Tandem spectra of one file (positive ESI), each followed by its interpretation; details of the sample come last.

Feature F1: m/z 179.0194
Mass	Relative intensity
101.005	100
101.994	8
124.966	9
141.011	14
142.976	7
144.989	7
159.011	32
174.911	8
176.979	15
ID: Ion formula probably C4H12NaO2S2+. RT = 1.1 min.
Peak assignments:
101.005 = C2H6NaOS+ (loss of C2H6OS)

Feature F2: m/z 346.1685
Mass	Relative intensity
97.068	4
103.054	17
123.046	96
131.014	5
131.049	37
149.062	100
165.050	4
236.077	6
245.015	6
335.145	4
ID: Ion formula probably C19H24NO5+. RT = 2.6 min.
Peak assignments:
103.054 = C8H7+
123.046 = C7H7O2+
131.049 = C9H7O+

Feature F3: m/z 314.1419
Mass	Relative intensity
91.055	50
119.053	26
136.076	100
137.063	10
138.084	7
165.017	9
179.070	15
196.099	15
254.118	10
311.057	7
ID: Ion formula probably C18H20NO4+. RT = 2.7 min.
Structure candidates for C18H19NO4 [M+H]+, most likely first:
COC(=O)C(Cc1ccc(O)cc1)NC(=O)Cc1ccccc1 (0.21)
O=C(CCc1ccccc1)NC(Cc1ccc(O)cc1)C(=O)O (0.05)
something else (0.74)
Peak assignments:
91.055 = C7H7+
136.076 = C8H10NO+
165.017 = C8H5O4+
179.070 = C10H11O3+
254.118 = C16H16NO2+ (loss of C2H4O2)

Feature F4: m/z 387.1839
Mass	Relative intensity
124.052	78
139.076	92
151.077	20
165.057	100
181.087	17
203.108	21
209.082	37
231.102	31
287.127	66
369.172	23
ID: Ion formula probably C22H27O6+. A better scan would help confirm this. RT = 2.9 min.
Structure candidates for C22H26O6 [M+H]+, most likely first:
COc1ccc(C(=O)C2COC(c3ccc(OC)c(OC)c3)C2C)cc1OC (0.08)
1,4-bis(3,4-dimethoxyphenyl)-2,3-dimethylbutane-1,4-dione, COc1ccc(C(=O)C(C)C(C)C(=O)c2ccc(OC)c(OC)c2)cc1OC (0.05)
something else (0.87)
Peak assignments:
139.076 = C8H11O2+
151.077 = C9H11O2+
181.087 = C10H13O3+
203.108 = C13H15O2+
209.082 = C11H13O4+
231.102 = C14H15O3+
287.127 = C17H19O4+
369.172 = C22H25O5+ (loss of H2O)

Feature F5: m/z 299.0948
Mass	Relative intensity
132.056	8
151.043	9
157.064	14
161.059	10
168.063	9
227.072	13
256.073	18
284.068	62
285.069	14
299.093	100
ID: Ion formula probably C17H15O5+. A better scan would help confirm this. RT = 3.0 min.
Peak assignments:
157.064 = C11H9O+
161.059 = C10H9O2+
227.072 = C14H11O3+ (loss of C3H4O2)
299.093 = C17H15O5+ precursor

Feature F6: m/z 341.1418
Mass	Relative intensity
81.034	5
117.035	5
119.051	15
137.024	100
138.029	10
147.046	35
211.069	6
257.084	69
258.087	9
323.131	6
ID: Ion formula probably C20H21O5+. A better scan would help confirm this. Much of the strong signal is not assigned to this ion. RT = 3.2 min

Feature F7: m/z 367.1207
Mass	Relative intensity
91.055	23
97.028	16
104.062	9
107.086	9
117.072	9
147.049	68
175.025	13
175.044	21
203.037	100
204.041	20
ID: Ion formula probably C21H19O6+. Much of the strong signal is not assigned to this ion. RT = 3.3 min

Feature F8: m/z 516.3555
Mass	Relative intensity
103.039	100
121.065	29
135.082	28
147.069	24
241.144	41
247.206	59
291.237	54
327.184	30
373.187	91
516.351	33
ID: The ion is C27H50NO8+. A better scan would help confirm this. RT = 4.1 min.
Peak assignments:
103.039 = C4H7O3+
121.065 = C8H9O+
135.082 = C9H11O+
241.144 = C13H21O4+
247.206 = C17H27O+
327.184 = C17H27O6+
373.187 = C18H29O8+
516.351 = C27H50NO8+ precursor

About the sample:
Instrument: Maxis II HD Bruker q-TOF
This injection: material: 6-benzyl-4-oxo-1H-pyridine-3-carboxamide; run type: standard
Data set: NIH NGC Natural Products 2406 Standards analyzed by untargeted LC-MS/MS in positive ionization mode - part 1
